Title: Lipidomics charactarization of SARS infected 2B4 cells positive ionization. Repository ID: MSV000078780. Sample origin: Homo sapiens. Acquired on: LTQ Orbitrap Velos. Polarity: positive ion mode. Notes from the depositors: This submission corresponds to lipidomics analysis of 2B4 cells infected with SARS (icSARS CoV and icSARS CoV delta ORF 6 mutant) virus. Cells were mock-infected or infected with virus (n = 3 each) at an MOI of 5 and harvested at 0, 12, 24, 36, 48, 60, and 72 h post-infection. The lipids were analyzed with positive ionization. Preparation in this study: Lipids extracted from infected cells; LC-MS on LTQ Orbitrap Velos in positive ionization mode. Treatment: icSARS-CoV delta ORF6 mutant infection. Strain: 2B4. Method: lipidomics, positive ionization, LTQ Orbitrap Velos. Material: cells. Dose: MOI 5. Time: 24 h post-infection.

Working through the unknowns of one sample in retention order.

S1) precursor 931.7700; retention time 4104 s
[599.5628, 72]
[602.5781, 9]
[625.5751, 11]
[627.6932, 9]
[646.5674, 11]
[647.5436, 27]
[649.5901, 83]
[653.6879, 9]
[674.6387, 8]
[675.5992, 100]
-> Best ion formula, uncertain: C59H104NaO6+. This ion alone may not settle the call.

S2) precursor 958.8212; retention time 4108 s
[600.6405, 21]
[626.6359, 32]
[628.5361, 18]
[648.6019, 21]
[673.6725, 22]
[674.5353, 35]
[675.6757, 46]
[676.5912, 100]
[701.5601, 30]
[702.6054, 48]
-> Best ion formula, uncertain: C63H108NO5+. This ion alone may not settle the call.

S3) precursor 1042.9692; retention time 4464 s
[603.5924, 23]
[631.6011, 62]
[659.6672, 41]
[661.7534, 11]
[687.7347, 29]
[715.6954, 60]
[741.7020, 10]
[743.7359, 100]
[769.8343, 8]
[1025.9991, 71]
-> Best ion formula, uncertain: C67H128NO6+. This scan alone may not settle the call.

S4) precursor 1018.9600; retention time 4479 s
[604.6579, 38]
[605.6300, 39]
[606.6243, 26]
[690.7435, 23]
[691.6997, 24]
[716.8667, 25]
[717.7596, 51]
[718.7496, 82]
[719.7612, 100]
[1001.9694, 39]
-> The ion is C65H126NO6+. The selected precursor is its M+2 isotope peak.

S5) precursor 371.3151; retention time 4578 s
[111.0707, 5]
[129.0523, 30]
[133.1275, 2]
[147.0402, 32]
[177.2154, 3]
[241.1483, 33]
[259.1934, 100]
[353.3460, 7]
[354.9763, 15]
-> Best ion formula, uncertain: C22H43O4+. Much of the strong signal is not assigned to this ion.

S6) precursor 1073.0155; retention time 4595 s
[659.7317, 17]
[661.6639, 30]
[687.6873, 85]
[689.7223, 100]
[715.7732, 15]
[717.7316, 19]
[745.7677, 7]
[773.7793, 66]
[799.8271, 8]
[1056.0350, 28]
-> Best ion formula, uncertain: C69H134NO6+. This scan alone may not settle the call.

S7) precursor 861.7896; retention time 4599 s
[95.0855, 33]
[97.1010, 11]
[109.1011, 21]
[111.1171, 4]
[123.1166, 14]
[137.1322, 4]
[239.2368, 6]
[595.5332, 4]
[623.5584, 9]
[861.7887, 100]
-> Best ion formula, uncertain: C55H105O6+.

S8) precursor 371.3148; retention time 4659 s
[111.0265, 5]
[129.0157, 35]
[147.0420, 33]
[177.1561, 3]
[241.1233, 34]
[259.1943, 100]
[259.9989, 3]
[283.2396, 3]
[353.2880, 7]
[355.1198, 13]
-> The ion is C22H43O4+. This scan alone may not settle the call. Much of the strong signal is not assigned to this ion.

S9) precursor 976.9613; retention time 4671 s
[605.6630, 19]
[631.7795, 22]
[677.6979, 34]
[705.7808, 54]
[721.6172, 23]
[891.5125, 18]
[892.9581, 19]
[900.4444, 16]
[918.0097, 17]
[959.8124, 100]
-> Best ion formula, uncertain: C63H126NO5+.

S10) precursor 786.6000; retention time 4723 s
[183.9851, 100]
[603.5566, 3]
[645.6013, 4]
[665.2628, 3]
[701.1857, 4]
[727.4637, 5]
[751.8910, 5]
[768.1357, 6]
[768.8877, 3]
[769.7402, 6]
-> Best ion formula, uncertain: C44H85NO8P+. Much of the strong signal is not assigned to this ion.

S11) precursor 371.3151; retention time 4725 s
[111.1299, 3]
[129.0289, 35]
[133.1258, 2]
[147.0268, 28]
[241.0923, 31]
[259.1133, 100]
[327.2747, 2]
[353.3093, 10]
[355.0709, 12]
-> The ion is C22H43O4+. This scan alone may not settle the call. Much of the strong signal is not assigned to this ion.

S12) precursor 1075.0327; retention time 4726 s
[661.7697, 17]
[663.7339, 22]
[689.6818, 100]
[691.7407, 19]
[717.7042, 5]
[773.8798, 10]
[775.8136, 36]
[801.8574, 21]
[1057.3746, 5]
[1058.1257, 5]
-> Best ion formula, uncertain: C69H136NO6+.

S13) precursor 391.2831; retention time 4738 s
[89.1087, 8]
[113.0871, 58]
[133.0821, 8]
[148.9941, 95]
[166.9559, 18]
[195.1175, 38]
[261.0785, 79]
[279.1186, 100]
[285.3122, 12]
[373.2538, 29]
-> The ion is C24H39O4+. This scan alone may not settle the call. Much of the strong signal is not assigned to this ion.

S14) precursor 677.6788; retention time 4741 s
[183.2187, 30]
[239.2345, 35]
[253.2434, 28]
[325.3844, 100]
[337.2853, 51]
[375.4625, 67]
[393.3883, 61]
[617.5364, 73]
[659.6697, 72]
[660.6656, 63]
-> Neutral losses: H2O to 659.6697. Best ion formula, uncertain: C45H89O3+. Much of the strong signal is not assigned to this ion.

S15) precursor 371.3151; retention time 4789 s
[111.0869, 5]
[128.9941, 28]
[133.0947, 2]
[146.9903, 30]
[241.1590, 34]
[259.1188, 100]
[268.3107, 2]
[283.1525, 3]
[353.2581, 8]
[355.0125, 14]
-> The ion is C22H43O4+. This scan alone may not settle the call. Much of the strong signal is not assigned to this ion.

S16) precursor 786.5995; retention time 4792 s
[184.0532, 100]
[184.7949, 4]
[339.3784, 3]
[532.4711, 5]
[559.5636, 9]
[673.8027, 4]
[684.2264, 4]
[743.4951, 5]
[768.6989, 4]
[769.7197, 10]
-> Best ion formula, uncertain: C44H85NO8P+.

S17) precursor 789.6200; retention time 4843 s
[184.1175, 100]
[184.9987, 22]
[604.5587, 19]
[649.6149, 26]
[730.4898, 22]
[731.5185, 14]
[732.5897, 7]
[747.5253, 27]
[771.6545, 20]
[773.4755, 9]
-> Best ion formula, uncertain: C44H87NO8P+. The selected precursor is its M+1 isotope peak.

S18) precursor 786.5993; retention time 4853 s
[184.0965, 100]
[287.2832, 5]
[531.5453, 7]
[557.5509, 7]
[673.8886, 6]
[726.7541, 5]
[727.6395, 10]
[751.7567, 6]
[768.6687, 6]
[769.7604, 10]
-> Best ion formula, uncertain: C44H85NO8P+.

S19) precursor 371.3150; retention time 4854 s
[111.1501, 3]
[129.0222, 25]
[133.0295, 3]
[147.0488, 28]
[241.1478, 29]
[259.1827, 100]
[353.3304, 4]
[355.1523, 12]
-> The ion is C22H43O4+. This scan alone may not settle the call. Much of the strong signal is not assigned to this ion.

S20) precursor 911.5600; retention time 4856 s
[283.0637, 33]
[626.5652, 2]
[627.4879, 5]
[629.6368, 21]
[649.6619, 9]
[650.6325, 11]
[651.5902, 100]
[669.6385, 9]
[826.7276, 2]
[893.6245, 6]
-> Probably PI 38:3, C47H85O13P, as [M+Na]+. This scan alone may not settle the call.

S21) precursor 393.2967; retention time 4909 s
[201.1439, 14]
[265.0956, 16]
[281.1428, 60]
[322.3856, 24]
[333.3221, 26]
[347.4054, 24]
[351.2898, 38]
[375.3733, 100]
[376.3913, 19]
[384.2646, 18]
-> Best ion formula, uncertain: C22H42NaO4+. This scan alone may not settle the call.

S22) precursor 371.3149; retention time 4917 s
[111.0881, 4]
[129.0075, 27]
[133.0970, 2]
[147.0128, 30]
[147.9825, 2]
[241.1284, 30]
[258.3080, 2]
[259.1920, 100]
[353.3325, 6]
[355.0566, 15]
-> The ion is C22H43O4+. This scan alone may not settle the call. Much of the strong signal is not assigned to this ion.

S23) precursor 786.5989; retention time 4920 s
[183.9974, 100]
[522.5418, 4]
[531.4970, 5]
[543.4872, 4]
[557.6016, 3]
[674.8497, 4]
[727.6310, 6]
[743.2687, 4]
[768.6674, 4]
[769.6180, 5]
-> Best ion formula, uncertain: C44H85NO8P+. Much of the strong signal is not assigned to this ion.

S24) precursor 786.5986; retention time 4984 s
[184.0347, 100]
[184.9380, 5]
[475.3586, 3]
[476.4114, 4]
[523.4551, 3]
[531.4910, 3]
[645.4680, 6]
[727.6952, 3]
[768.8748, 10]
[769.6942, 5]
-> Best ion formula, uncertain: C44H85NO8P+.

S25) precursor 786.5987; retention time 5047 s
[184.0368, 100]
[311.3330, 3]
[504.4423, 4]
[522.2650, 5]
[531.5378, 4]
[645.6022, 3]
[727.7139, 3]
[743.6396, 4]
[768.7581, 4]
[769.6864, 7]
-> Best ion formula, uncertain: C44H85NO8P+. Class: Glycerophospholipids.

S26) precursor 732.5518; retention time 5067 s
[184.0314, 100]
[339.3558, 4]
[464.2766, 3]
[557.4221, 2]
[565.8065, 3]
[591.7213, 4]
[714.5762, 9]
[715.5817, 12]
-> Best ion formula, uncertain: C40H79NO8P+.

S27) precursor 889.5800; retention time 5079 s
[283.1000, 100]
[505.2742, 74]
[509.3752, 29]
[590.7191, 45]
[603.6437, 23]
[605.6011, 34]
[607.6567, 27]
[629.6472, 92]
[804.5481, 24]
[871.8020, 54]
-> Best ion formula, uncertain: C47H86O13P+. This ion alone may not settle the call.

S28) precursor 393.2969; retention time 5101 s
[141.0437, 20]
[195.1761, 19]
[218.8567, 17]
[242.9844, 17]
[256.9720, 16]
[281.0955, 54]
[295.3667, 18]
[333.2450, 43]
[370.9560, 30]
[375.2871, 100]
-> Neutral losses: H2O to 375.2871.

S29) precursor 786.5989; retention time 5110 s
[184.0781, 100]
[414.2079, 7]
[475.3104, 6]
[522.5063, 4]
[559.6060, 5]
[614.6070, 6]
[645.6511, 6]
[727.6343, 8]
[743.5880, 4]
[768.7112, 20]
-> Best ion formula, uncertain: C44H85NO8P+. Much of the strong signal is not assigned to this ion.

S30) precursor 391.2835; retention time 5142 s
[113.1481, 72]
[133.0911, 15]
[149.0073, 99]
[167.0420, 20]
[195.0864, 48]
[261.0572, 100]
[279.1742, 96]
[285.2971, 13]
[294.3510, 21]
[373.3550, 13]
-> Best ion formula, uncertain: C24H39O4+. Much of the strong signal is not assigned to this ion.

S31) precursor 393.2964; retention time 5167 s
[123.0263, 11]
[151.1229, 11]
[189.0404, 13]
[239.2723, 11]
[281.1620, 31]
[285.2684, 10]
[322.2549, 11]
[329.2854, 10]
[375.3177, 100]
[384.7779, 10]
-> Fragments with one fitting formula: 151.1229 C9H15N2+.

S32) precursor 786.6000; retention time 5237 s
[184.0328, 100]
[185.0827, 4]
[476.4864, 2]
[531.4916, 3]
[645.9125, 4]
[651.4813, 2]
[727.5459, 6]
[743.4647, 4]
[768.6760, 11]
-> Best ion formula, uncertain: C44H85NO8P+.

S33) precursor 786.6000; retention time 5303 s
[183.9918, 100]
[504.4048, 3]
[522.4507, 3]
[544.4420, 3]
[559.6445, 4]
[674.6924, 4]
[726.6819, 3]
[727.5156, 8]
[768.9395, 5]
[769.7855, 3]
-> Best ion formula, uncertain: C44H85NO8P+.

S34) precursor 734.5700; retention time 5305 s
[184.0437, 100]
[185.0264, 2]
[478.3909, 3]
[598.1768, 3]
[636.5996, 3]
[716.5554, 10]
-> Best ion formula, uncertain: C40H81NO8P+. This scan alone may not settle the call.

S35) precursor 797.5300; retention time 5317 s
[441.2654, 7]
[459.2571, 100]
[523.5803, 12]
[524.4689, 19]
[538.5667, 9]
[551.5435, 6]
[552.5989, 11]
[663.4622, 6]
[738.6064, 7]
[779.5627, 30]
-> Best ion formula, uncertain: C42H79NaO10P+. This scan alone may not settle the call.
